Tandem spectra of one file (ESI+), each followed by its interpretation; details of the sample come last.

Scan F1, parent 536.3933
81.070:303[C6H9+] 83.086:381[C6H11+] 85.101:166[C6H13+] 93.070:164[C7H9+] 95.085:629[C7H11+] 97.101:213[C7H13+] 107.085:310[C8H11+] 109.101:632[C8H13+] 121.101:321[C9H13+] 123.117:341[C9H15+] 125.096:523[C8H13O+] 135.117:209[C10H15+] 170.081:999[C8H12NO3+] 250.143:167[C14H20NO3+] 331.335:296[C24H43+] 451.336:646 492.404:185[C30H54NO4+ loss of CO2] 536.386:210
Annotation: Best ion formula, uncertain: C31H54NO6+. (p = 0.76). Eluted at 6.9 min.

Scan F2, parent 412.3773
81.070:514[C6H9+] 83.086:450[C6H11+] 91.054:393[C7H7+] 95.085:971[C7H11+] 97.101:526[C7H13+] 107.085:378[C8H11+] 109.101:977[C8H13+] 111.080:944[C7H11O+] 121.101:576[C9H13+] 123.117:517[C9H15+] 125.096:666[C8H13O+] 142.122:515[C8H16NO+] 153.091:419[C9H13O2+] 170.118:809[C9H16NO2+] 171.101:804[C9H15O3+] 172.105:407 184.133:583[C10H18NO2+] 394.374:999
Annotation: Ion C25H50NO3+, likely [M+H]+ of C25H49NO3; structure open. (p = 0.78). Eluted at 7.0 min.

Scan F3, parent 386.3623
81.070:280[C6H9+] 83.086:493[C6H11+] 85.101:151[C6H13+] 95.085:614[C7H11+] 97.101:693[C7H13+] 109.101:610[C8H13+] 111.117:645[C8H15+] 113.060:999[C6H9O2+] 123.116:343[C9H15+] 125.133:160[C9H17+] 133.101:162[C10H13+] 137.132:167[C10H17+] 139.111:281[C9H15O+] 157.122:240[C9H17O2+] 305.320:482[C22H41+ loss of CH7NO3] 315.304:428[C23H39+ loss of H9NO3] 323.330:245[C22H43O+ loss of CH5NO2] 333.314:762[C23H41O+ loss of 2 H2O + NH3]
Annotation: Ion C23H48NO3+, likely [M+NH4]+ of C23H44O3; structure open. (p = 0.88). Eluted at 7.0 min.

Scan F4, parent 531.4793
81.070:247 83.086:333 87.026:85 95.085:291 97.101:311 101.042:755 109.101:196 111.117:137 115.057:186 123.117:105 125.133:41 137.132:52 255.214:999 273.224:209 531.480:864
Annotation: Fragments with one fitting formula: 137.132 C10H17+, 123.117 C9H15+, 111.117 C8H15+, 109.101 C8H13+, 97.101 C7H13+, 95.085 C7H11+, 83.086 C6H11+, 81.070 C6H9+. Formula candidates: C32H67O3S+ 0.39. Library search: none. Eluted at 7.1 min.

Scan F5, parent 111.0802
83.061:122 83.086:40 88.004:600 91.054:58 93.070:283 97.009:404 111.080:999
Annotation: Ion formula C7H11O+; adduct and structure open. This scan alone may not settle the call. Eluted at 7.1 min.

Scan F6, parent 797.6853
81.070:86[C6H9+] 85.101:156[C6H13+] 95.085:105[C7H11+] 99.080:126[C6H11O+] 107.085:80[C8H11+] 109.101:140[C8H13+] 111.080:109[C7H11O+] 121.101:144[C9H13+] 125.096:219[C8H13O+] 153.091:99[C9H13O2+] 157.086:114[C8H13O3+] 171.101:999[C9H15O3+] 289.289:228[C21H37+] 307.299:187[C21H39O+] 335.330:288[C23H43O+] 345.316:88[C24H41O+] 363.326:678[C24H43O2+] 381.336:827[C24H45O3+]
Annotation: Best ion formula, uncertain: C48H93O8+. (p = 0.78). Eluted at 7.1 min.

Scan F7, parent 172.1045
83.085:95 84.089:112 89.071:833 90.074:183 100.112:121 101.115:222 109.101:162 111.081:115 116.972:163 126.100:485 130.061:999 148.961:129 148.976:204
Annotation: Ion formula C9H15O3+; adduct and structure open. What was isolated is the M+1 isotope of that ion. Eluted at 7.3 min.

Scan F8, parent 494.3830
81.070:215[C6H9+] 95.085:501[C7H11+] 97.101:204[C7H13+] 109.101:392[C8H13+] 114.055:298[C5H8NO2+] 121.101:332[C9H13+] 123.116:205[C9H15+] 128.070:617[C6H10NO2+] 158.045:243[C6H8NO4+] 170.081:534[C8H12NO3+] 172.060:748[C7H10NO4+] 184.097:269[C9H14NO3+] 206.117:350[C12H16NO2+] 266.138:315[C14H20NO4+] 289.288:529[C21H37+] 440.351:508[C29H46NO2+ loss of 3 H2O] 458.363:238[C29H48NO3+ loss of 2 H2O] 476.373:999[C29H50NO4+ loss of H2O]
Annotation: Ion C29H52NO5+, likely [M+H]+ of C29H51NO5; structure open. (p = 0.84). Eluted at 7.5 min.

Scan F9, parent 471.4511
81.070:56[C6H9+] 83.086:192[C6H11+] 95.085:150[C7H11+] 97.101:249[C7H13+] 109.101:107[C8H13+] 111.117:132[C8H15+] 121.101:155[C9H13+] 135.117:120[C10H15+] 149.132:42[C11H17+] 177.164:216[C13H21+] 191.179:136[C14H23+] 195.174:809[C13H23O+] 209.190:687[C14H25O+] 212.200:999[C13H26NO+] 226.217:770[C14H28NO+] 230.211:388[C13H28NO2+] 244.227:328[C14H30NO2+]
Annotation: Best ion formula, uncertain: C28H59N2O3+. (p = 0.76). Eluted at 7.6 min.

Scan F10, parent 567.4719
83.086:54[C6H11+] 95.085:120[C7H11+] 97.101:61[C7H13+] 107.085:47[C8H11+] 109.101:83[C8H13+] 121.101:54[C9H13+] 123.117:53[C9H15+] 128.070:217[C6H10NO2+] 172.060:178[C7H10NO4+] 184.096:324[C9H14NO3+] 220.133:141[C13H18NO2+] 262.143:44[C15H20NO3+] 264.159:52[C15H22NO3+] 280.154:207[C15H22NO4+] 303.304:143[C22H39+] 468.383:120[C31H50NO2+ loss of C2H13NO3] 486.396:106 504.404:999[C31H54NO4+ loss of C2H9NO]
Annotation: Ion C33H63N2O5+, likely [M+NH4]+ of C33H59NO5; structure open. (p = 0.85). Eluted at 7.7 min.

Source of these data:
Sample origin: Homo sapiens
Mass spectrometer: Q Exactive
Preparation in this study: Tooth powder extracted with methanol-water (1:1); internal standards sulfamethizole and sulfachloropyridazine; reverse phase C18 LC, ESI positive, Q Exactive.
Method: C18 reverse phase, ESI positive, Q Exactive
Material: tooth powder
Clinical group: no disease reported
Extract: methanol-water (1:1)
Title: phase2 1000 teeth
